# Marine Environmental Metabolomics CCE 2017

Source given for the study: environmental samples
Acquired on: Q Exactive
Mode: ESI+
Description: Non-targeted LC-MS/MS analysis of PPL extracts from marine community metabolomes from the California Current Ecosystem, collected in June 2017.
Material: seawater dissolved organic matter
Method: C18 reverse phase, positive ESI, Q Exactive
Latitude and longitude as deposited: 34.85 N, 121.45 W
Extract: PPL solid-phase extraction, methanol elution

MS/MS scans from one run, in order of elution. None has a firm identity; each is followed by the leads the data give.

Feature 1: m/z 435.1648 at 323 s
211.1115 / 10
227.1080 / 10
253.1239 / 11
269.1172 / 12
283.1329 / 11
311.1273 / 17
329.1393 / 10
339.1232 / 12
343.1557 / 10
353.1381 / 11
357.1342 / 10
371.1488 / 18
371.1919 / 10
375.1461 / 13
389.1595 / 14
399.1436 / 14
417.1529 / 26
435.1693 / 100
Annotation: Reads as calcium adduct ion (CaC16H31N2O9+).

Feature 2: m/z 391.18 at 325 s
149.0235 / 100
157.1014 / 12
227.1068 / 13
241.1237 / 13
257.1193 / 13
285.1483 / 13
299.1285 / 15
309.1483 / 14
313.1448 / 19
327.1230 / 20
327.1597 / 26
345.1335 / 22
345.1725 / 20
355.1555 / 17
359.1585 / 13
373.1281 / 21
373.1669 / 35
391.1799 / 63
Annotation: No formula scored well. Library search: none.

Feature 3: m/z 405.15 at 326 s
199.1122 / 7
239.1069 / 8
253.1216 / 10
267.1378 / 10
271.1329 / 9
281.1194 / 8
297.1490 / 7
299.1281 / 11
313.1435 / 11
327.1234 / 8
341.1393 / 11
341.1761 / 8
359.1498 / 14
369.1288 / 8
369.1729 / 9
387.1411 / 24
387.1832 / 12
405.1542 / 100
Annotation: Reads as calcium adduct ion (CaC16H31NO6S+).
